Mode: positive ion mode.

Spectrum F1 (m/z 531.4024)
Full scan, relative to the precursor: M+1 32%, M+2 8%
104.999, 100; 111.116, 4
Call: Ion C30H59O5S+, likely [M+H]+ of C30H58O5S; structure open. Class: Carboxylic acids and derivatives. Retention time: 10.7 min. CE 40.
Assigned peaks: 104.999: C3H5O2S+ | 111.116: C8H15+
Ranked candidates for C30H58O5S [M+H]+: Didodecyl 3,3'-sulphinylbispropionate, CCCCCCCCCCCCOC(=O)CC[S+]([O-])CCC(=O)OCCCCCCCCCCCC: 30% | something else: 70%

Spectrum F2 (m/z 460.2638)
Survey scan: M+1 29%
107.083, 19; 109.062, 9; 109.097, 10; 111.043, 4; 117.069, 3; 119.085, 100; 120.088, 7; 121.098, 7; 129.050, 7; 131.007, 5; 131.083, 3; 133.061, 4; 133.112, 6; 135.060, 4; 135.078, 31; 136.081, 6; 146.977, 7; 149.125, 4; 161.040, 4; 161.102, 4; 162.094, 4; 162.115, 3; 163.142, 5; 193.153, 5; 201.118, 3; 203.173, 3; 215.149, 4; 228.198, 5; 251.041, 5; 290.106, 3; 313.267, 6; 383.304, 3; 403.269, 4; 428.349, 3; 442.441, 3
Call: Low-mass fragments fit 163.142 C7H19N2O2+, 119.085 C9H11+. Retention time: 10.5 min. CE 34.

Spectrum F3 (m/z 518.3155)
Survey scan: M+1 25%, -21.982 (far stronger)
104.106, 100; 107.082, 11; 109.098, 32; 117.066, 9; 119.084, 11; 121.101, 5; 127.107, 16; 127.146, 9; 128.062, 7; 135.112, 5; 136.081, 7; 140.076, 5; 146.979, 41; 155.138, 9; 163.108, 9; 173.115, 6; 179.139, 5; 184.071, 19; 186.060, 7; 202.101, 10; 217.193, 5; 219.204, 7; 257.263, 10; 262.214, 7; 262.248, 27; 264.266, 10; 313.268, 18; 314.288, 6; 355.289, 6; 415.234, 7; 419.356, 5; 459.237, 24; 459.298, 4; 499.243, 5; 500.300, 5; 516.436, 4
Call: A weak lead: LPC 16:0, C24H50NO7P, [M+Na]+. Retention time: 10.6 min. CE 39.
Assigned peaks: 104.106: C5H14NO+ | 119.084: C9H11+ | 121.101: C9H13+ | 127.146: C9H19+ | 163.108: C9H16NaO+ | 179.139: C10H20NaO+ | 217.193: C16H25+ | 262.214: C17H28NO+ | 262.248: C16H33NNa+ | 264.266: C18H34N+

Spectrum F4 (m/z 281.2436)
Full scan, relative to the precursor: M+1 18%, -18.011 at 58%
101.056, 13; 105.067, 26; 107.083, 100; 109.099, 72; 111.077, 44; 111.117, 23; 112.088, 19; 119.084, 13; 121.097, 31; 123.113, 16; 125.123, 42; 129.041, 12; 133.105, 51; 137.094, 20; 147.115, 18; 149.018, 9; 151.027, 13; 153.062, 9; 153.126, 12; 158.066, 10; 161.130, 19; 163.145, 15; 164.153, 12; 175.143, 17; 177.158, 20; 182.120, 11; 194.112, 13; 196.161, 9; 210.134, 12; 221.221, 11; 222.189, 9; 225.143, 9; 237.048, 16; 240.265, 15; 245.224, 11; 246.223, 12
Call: Best ion formula, uncertain: C18H33O2+. This ion alone may not settle the call. Much of the strong signal is not assigned to this ion. Retention time: 10.5 min. CE 20.

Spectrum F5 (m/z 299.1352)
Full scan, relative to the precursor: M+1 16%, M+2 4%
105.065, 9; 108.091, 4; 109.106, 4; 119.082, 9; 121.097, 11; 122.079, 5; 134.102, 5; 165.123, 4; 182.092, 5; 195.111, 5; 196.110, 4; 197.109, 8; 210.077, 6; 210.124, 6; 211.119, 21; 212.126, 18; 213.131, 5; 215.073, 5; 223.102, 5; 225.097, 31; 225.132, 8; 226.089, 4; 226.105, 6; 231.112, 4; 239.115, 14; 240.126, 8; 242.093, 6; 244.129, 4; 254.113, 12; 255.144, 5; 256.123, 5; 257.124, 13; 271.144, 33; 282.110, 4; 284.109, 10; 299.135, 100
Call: Composition C17H19N2O3+; not identified further. A better scan would help confirm this. Retention time: 10.5 min. CE 21.

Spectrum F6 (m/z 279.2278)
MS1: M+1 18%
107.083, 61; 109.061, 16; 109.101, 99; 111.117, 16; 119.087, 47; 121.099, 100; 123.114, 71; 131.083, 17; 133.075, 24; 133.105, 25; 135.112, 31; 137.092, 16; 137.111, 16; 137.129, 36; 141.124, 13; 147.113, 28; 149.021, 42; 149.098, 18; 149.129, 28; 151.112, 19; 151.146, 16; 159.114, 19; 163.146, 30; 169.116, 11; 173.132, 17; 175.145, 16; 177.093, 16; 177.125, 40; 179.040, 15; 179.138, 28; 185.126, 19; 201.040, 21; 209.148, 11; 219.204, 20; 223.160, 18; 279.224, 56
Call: Not annotated. Retention time: 10.4 min. CE 20.

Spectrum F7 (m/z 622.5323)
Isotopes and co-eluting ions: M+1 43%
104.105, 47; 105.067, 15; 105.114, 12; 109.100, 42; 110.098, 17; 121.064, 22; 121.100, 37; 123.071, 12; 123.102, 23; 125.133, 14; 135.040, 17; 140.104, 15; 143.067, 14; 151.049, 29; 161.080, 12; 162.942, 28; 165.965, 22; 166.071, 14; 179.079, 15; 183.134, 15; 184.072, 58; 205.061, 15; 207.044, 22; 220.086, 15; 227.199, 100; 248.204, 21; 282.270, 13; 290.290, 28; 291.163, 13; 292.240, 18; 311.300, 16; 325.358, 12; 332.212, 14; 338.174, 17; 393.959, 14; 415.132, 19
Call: Low-mass fragments fit 121.100 C9H13+, 121.064 C8H9O+, 109.100 C8H13+. Retention time: 10.7 min. CE 47.

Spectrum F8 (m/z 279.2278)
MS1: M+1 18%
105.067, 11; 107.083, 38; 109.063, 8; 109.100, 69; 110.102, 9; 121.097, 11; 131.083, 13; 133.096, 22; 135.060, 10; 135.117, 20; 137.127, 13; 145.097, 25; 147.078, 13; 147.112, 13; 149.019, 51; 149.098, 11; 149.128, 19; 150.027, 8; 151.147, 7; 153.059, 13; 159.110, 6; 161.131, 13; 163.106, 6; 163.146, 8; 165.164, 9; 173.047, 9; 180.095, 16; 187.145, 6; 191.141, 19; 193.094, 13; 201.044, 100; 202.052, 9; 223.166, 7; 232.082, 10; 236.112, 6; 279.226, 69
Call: Low-mass fragments fit 163.146 C12H19+, 163.106 C6H15N2O3+, 133.096 C5H13N2O2+. Retention time: 10.6 min. CE 20.

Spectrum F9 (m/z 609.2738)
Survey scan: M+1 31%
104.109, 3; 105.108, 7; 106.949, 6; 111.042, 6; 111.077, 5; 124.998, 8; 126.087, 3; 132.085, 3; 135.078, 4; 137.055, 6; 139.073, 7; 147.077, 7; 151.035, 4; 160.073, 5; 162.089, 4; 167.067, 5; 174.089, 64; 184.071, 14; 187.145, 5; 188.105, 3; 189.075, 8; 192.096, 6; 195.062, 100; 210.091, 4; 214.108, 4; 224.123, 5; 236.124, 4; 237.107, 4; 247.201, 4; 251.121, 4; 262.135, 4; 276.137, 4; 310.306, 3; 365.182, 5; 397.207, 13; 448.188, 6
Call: Composition C33H41N2O9+; not identified further. Retention time: 10.7 min. CE 46.

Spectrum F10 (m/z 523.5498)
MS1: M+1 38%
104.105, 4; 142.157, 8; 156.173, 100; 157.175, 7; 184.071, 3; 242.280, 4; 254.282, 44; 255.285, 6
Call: Low-mass fragments fit 156.173 C10H22N+. Formula candidates: C34H71N2O+ (54% of fragment height). Retention time: 10.7 min. CE 39.

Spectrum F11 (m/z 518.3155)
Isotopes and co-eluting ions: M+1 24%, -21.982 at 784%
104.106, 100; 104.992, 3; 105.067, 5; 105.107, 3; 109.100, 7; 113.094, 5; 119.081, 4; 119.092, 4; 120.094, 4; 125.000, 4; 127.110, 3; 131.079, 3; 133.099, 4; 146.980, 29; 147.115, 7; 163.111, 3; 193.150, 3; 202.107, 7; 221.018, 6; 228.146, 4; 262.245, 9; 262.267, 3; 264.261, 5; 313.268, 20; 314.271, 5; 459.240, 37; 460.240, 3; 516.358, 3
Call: Likely the lipid LPC 16:0 (C24H50NO7P, [M+Na]+). Retention time: 10.4 min. CE 39.
Assigned peaks: 104.106: C5H14NO+ | 109.100: C8H13+ | 146.980: C2H5NaO4P+ | 147.115: C11H15+ | 202.107: C9H16NO4+

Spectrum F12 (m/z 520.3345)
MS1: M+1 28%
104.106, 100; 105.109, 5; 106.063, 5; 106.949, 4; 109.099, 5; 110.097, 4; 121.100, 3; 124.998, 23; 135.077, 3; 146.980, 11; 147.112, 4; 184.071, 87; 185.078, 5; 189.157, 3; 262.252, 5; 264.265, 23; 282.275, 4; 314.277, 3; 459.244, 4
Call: Ion C26H51NO7P+, likely [M+H]+ of C26H50NO7P; structure open. Class: Glycerophospholipids. Retention time: 10.6 min. CE 39.
Assigned peaks: 104.106: C5H14NO+ | 124.998: C2H6O4P+ | 184.071: C5H15NO4P+ | 185.078: C9H13O4+ | 262.252: C18H32N+

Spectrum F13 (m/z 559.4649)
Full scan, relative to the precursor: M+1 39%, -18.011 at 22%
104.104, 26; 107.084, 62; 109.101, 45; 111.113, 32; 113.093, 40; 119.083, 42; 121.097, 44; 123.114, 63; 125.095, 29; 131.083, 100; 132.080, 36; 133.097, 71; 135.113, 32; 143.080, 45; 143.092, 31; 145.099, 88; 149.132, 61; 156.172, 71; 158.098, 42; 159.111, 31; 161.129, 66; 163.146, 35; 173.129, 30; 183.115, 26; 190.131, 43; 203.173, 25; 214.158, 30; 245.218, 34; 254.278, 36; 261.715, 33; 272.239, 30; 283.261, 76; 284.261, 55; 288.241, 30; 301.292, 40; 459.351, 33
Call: Low-mass fragments fit 163.146 C12H19+, 149.132 C11H17+, 145.099 C11H13+, 143.080 C6H11N2O2+, 132.080 C9H10N+, 109.101 C8H13+. Retention time: 10.6 min. CE 42.

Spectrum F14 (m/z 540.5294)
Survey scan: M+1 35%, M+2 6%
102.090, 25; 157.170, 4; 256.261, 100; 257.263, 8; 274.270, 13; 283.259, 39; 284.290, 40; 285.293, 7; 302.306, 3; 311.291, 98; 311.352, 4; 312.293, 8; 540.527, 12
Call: Composition C34H70NO3+; not identified further. A better scan would help confirm this. Retention time: 10.7 min. CE 41.
Assigned peaks: 102.090: C5H12NO+ | 256.261: C16H34NO+ | 274.270: C16H36NO2+ | 311.291: C20H39O2+ | 540.527: C34H70NO3+ precursor

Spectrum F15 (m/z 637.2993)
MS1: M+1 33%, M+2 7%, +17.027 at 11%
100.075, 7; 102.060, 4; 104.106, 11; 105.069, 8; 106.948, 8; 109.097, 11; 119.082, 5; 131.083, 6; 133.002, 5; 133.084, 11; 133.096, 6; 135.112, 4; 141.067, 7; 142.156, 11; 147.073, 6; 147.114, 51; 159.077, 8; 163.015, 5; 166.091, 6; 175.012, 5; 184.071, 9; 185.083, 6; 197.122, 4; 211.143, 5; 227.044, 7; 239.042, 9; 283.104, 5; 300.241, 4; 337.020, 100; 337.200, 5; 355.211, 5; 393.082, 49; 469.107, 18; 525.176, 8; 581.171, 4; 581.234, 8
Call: Tentatively Neomycin, NCC1OC(OC2C(CO)OC(OC3C(O)C(N)CC(N)C3OC3OC(CN)C(O)C(O)C3N)C2O)C(N)C(O)C1O or a related isomer (C23H46N6O13, [M+Na]+). A better scan would help confirm this. Retention time: 10.6 min. CE 49.
Assigned peaks: 100.075: C5H10NO+ | 104.106: C5H14NO+ | 105.069: C8H9+ | 133.096: C5H13N2O2+ | 135.112: C5H15N2O2+ | 159.077: C9H12NaO+ | 184.071: C7H10N3O3+ | 300.241: C19H30N3+ | 355.211: C20H27N4O2+ | 469.107: C11H22N6NaO13+ | 581.234: C19H38N6NaO13+
Ranked candidates for C23H46N6O13 [M+Na]+: Neomycin, NCC1OC(OC2C(CO)OC(OC3C(O)C(N)CC(N)C3OC3OC(CN)C(O)C(O)C3N)C2O)C(N)C(O)C1O: 54% | something else: 46%

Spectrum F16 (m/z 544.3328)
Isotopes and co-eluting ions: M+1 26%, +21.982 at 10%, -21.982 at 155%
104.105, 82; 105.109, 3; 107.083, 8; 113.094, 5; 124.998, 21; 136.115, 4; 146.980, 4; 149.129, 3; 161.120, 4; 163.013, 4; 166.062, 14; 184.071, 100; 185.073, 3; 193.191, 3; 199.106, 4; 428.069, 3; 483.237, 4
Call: Likely the lipid LPC 20:4 (C28H50NO7P, [M+H]+). Retention time: 10.5 min. CE 41.
Assigned peaks: 104.105: C5H14NO+ | 113.094: C7H13O+ | 124.998: C2H6O4P+ | 166.062: C5H13NO3P+ | 184.071: C9H12O4+•

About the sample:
Source: Homo sapiens
MS platform: Agilent 6550 QTOF
Sample metadata: method: RPLC positive mode; material: follicular fluid; sample source: Follicular fluid; fertility status: Control
Study: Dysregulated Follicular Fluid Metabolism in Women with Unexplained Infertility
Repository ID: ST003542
